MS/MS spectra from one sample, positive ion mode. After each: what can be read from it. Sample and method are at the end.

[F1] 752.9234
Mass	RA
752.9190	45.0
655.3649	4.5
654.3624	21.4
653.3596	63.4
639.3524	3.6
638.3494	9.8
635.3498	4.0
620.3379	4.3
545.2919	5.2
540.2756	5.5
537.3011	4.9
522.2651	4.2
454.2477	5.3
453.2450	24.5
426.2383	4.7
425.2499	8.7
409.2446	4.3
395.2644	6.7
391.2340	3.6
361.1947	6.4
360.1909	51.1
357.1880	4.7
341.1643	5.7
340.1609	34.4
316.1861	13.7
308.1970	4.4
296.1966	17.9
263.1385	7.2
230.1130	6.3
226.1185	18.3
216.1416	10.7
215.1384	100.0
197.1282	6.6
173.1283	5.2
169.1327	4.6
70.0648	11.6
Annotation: By mass alone: 173.1283 C8H17N2O2+, 70.0648 C4H8N+. Observed at 341 s.

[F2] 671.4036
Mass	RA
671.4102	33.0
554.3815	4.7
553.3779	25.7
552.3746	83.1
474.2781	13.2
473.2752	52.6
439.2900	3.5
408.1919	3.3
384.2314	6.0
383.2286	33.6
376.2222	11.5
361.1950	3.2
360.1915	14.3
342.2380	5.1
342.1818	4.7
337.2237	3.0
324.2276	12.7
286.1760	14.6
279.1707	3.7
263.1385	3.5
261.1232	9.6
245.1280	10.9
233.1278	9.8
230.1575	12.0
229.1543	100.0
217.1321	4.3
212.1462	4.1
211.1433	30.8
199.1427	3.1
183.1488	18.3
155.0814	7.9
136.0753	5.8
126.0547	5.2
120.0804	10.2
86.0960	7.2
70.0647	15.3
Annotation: By mass alone: 155.0814 C7H11N2O2+, 136.0753 C8H10NO+, 126.0547 C6H8NO2+, 120.0804 C8H10N+, 86.0960 C5H12N+, 70.0647 C4H8N+. Often a marker: 70.0647 (proline immonium); isomers are possible. Observed at 344 s.

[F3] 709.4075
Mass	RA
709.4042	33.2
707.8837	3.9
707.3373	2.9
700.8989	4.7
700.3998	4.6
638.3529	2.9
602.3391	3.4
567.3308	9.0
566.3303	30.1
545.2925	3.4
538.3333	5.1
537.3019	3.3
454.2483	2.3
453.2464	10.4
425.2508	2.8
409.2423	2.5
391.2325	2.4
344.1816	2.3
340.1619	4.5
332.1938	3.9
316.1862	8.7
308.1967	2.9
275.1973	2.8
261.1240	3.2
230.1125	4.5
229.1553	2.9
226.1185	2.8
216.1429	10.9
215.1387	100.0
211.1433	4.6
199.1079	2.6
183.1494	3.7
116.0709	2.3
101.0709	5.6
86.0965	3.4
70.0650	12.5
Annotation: By mass alone: 101.0709 C4H9N2O+, 70.0650 C4H8N+. Observed at 340 s.

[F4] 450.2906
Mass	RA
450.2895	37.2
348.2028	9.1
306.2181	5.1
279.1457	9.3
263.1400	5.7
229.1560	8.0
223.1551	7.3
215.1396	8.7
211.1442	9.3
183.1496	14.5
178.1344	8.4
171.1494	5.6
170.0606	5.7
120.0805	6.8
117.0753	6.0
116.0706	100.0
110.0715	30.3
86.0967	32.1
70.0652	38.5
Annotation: Candidate ion formulas, none certain: C23H40N5O2S+ 0.08. By mass alone: 171.1494 C9H19N2O+, 120.0805 C8H10N+, 116.0706 C5H10NO2+, 110.0715 C5H8N3+, 86.0967 C5H12N+, 70.0652 C4H8N+. Often a marker: 110.0715 (histidine immonium), 86.0967 (leucine or isoleucine immonium), 70.0652 (proline immonium); isomers are possible. Observed at 350 s.

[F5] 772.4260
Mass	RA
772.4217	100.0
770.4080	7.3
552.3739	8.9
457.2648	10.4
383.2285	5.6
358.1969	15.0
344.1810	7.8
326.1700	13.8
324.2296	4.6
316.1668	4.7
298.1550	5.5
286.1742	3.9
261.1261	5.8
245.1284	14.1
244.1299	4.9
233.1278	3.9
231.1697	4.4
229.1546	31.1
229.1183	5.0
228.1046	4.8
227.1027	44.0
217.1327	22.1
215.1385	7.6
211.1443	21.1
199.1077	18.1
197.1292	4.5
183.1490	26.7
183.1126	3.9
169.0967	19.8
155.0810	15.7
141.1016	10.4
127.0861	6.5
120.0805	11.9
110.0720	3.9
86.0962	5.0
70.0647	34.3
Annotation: Ion formula probably C38H58N7O10+. Confidence 0.56. Observed at 346 s.
Annotated peaks: m/z 70.0647 C4H8N+; m/z 86.0962 C5H12N+; m/z 110.0720 C5H8N3+; m/z 120.0805 C8H10N+; m/z 127.0861 C6H11N2O+; m/z 141.1016 C7H13N2O+; m/z 155.0810 C7H11N2O2+; m/z 169.0967 C8H13N2O2+; m/z 183.1126 C9H15N2O2+; m/z 197.1292 C10H17N2O2+; m/z 199.1077 C9H15N2O3+; m/z 211.1443 C11H19N2O2+; m/z 215.1385 C10H19N2O3+; m/z 217.1327 C13H17N2O+; m/z 227.1027 C10H15N2O4+; m/z 229.1183 C10H17N2O4+; m/z 229.1546 C11H21N2O3+; m/z 231.1697 C11H23N2O3+; m/z 233.1278 C13H17N2O2+; m/z 245.1284 C14H17N2O2+; m/z 261.1261 C17H15N3+•; m/z 298.1550 C17H20N3O2+; m/z 316.1668 C19H24O4+•; m/z 326.1700 C15H24N3O5+; m/z 344.1810 C15H26N3O6+; m/z 358.1969 C16H28N3O6+; m/z 457.2648 C21H37N4O7+; m/z 772.4217 C38H58N7O10+ (precursor)

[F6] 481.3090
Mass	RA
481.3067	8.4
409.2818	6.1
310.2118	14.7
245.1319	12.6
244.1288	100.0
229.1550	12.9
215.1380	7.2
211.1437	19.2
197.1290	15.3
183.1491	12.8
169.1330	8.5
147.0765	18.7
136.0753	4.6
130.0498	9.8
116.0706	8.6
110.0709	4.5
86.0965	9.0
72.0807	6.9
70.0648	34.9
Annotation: By mass alone: 169.1330 C9H17N2O+, 147.0765 C5H11N2O3+, 130.0498 C5H8NO3+, 116.0706 C5H10NO2+, 86.0965 C5H12N+, 72.0807 C4H10N+, 70.0648 C4H8N+. Often a marker: 70.0648 (proline immonium); isomers are possible. Observed at 360 s.

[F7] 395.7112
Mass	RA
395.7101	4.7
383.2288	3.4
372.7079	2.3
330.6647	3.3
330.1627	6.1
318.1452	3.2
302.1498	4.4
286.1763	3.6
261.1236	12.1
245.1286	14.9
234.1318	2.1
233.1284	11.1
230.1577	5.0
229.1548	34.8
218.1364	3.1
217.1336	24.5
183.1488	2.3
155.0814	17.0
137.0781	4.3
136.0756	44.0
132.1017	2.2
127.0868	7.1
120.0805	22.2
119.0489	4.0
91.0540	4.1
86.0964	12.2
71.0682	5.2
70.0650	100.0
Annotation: By mass alone: 155.0814 C7H11N2O2+, 136.0756 C8H10NO+, 127.0868 C6H11N2O+, 120.0805 C8H10N+, 86.0964 C5H12N+, 70.0650 C4H8N+. Often a marker: 136.0756 (tyrosine immonium), 120.0805 (phenylalanine immonium), 70.0650 (proline immonium); isomers are possible. Observed at 348 s.

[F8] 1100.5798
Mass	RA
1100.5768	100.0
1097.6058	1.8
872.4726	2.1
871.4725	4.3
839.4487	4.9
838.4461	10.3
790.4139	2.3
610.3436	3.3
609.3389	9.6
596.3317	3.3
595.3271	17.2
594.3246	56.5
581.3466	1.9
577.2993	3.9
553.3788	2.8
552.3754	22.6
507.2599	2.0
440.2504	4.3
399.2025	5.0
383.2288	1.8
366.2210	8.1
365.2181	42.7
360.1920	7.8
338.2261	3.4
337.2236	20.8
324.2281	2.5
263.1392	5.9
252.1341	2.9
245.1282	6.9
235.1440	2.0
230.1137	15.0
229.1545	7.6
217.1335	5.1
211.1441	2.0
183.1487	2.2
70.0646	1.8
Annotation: Ion formula probably C55H78N11O13+. Confidence 0.81. Observed at 348 s.
Annotated peaks: m/z 217.1335 C13H17N2O+; m/z 229.1545 C11H21N2O3+; m/z 230.1137 C9H16N3O4+; m/z 245.1282 C14H17N2O2+; m/z 252.1341 C12H18N3O3+; m/z 263.1392 C14H19N2O3+; m/z 324.2281 C17H30N3O3+; m/z 337.2236 C17H29N4O3+; m/z 1100.5768 C55H78N11O13+ (precursor)

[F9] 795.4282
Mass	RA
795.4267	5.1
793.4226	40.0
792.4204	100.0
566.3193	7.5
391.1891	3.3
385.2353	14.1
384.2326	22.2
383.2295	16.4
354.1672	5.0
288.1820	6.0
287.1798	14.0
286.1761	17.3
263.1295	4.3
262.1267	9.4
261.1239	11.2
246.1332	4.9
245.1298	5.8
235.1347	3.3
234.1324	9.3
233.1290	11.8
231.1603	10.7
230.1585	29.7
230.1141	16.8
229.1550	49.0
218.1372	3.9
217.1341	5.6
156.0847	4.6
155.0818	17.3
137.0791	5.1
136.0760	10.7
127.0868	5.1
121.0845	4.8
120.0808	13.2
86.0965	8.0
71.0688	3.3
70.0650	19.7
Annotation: By mass alone: 155.0818 C7H11N2O2+, 136.0760 C8H10NO+, 127.0868 C6H11N2O+, 120.0808 C8H10N+, 86.0965 C5H12N+, 70.0650 C4H8N+. Often a marker: 70.0650 (proline immonium); isomers are possible. Observed at 352 s.

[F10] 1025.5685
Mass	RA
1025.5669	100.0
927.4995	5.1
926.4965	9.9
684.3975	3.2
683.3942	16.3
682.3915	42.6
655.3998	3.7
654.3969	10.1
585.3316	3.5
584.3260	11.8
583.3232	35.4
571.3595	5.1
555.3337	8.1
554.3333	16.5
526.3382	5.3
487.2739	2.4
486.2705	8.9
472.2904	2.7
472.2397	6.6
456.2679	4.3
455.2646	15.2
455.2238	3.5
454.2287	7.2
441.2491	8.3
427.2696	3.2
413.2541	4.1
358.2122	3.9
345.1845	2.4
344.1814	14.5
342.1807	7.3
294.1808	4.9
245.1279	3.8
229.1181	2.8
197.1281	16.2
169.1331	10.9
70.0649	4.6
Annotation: Ion formula probably C50H77N10O13+. Confidence 0.52. Observed at 358 s.
Annotated peaks: m/z 70.0649 C4H8N+; m/z 169.1331 C9H17N2O+; m/z 197.1281 C10H17N2O2+; m/z 229.1181 C10H17N2O4+; m/z 245.1279 C14H17N2O2+; m/z 294.1808 C15H24N3O3+; m/z 342.1807 C19H24N3O3+; m/z 344.1814 C15H26N3O6+; m/z 358.2122 C20H28N3O3+; m/z 926.4965 C45H68N9O12+; m/z 927.4995 C49H67N8O10+; m/z 1025.5669 C50H77N10O13+ (precursor)

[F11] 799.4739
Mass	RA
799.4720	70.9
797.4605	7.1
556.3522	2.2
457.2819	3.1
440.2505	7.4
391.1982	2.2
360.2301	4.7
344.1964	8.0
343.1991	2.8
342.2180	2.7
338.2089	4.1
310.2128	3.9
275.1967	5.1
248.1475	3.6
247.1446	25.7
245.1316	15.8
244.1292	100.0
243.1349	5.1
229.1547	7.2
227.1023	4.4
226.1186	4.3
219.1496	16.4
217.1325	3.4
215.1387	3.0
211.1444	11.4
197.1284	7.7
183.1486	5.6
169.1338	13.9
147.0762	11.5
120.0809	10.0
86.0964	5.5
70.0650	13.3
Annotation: C40H63N8O9+; most likely C40H62N8O9 as [M+H]+. No structure assigned. Class: Carboxylic acids and derivatives. Confidence 0.86. Observed at 339 s.
Annotated peaks: m/z 70.0650 C4H8N+; m/z 86.0964 C5H12N+; m/z 120.0809 C8H10N+; m/z 147.0762 C5H11N2O3+; m/z 169.1338 C9H17N2O+; m/z 197.1284 C10H17N2O2+; m/z 211.1444 C11H19N2O2+; m/z 219.1496 C13H19N2O+; m/z 226.1186 C10H16N3O3+; m/z 227.1023 C10H15N2O4+; m/z 229.1547 C11H21N2O3+; m/z 243.1349 C12H15N6+; m/z 244.1292 C10H18N3O4+; m/z 247.1446 C14H19N2O2+; m/z 275.1967 C13H27N2O4+; m/z 338.2089 C18H24N7+; m/z 344.1964 C19H26N3O3+; m/z 440.2505 C20H34N5O6+; m/z 799.4720 C40H63N8O9+ (precursor)

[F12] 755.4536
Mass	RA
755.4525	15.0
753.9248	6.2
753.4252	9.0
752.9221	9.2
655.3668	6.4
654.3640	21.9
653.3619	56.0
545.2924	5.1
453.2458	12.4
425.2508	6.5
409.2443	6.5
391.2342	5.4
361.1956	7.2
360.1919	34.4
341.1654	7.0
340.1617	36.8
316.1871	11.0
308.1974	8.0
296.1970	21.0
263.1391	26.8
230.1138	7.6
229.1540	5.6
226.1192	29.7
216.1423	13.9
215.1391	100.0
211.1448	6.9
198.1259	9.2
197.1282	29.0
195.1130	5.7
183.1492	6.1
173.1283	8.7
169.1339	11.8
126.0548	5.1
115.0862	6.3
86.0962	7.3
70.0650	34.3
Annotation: By mass alone: 173.1283 C8H17N2O2+, 169.1339 C9H17N2O+, 126.0548 C6H8NO2+, 115.0862 C5H11N2O+, 86.0962 C5H12N+, 70.0650 C4H8N+. Often a marker: 70.0650 (proline immonium); isomers are possible. Observed at 347 s.

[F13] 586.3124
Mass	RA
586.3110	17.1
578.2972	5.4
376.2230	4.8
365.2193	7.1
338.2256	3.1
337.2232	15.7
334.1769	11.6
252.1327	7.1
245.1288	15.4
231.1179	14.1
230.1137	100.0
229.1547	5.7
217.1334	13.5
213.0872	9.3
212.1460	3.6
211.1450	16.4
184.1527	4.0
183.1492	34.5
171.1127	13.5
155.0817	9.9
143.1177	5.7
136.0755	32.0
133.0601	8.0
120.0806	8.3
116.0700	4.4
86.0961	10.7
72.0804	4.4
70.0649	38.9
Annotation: By mass alone: 171.1127 C8H15N2O2+, 155.0817 C7H11N2O2+, 143.1177 C7H15N2O+, 136.0755 C8H10NO+, 120.0806 C8H10N+, 86.0961 C5H12N+, 70.0649 C4H8N+. Often a marker: 136.0755 (tyrosine immonium), 70.0649 (proline immonium); isomers are possible. Observed at 357 s.

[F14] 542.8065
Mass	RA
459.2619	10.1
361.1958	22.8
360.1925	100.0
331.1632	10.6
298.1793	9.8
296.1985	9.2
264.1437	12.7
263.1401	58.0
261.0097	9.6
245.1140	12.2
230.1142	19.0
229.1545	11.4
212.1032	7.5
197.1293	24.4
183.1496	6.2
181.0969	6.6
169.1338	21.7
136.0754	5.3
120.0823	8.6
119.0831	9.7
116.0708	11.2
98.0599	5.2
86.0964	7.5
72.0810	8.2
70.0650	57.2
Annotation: By mass alone: 169.1338 C9H17N2O+, 136.0754 C8H10NO+, 116.0708 C5H10NO2+, 98.0599 C5H8NO+, 86.0964 C5H12N+, 72.0810 C4H10N+, 70.0650 C4H8N+. Often a marker: 70.0650 (proline immonium); isomers are possible. Observed at 355 s.

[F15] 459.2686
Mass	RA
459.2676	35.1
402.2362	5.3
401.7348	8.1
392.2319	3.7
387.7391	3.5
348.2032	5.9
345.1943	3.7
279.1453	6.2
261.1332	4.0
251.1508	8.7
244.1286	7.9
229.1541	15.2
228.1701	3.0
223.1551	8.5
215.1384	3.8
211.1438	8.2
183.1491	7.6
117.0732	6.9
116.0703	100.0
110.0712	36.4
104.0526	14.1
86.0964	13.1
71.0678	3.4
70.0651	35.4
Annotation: By mass alone: 116.0703 C5H10NO2+, 110.0712 C5H8N3+, 86.0964 C5H12N+, 70.0651 C4H8N+. Often a marker: 110.0712 (histidine immonium), 70.0651 (proline immonium); isomers are possible. Observed at 340 s.

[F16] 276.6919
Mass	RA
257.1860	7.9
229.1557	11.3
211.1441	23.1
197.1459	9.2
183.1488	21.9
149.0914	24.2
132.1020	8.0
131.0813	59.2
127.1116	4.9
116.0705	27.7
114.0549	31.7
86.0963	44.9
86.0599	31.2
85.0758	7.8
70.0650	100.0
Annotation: By mass alone: 70.0650 C4H8N+. Often a marker: 70.0650 (proline immonium); isomers are possible. Observed at 347 s.

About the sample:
Source: Burkholderia
Acquired on: impact
This injection: medium: LB; genotype: hmgA variant; strain: Burkholderia cenocepacia K56-2; extract: solid-phase extraction
Title: Burkholderia trimethoprim LB
Tags: Burkholderia, Trimethoprim
Repository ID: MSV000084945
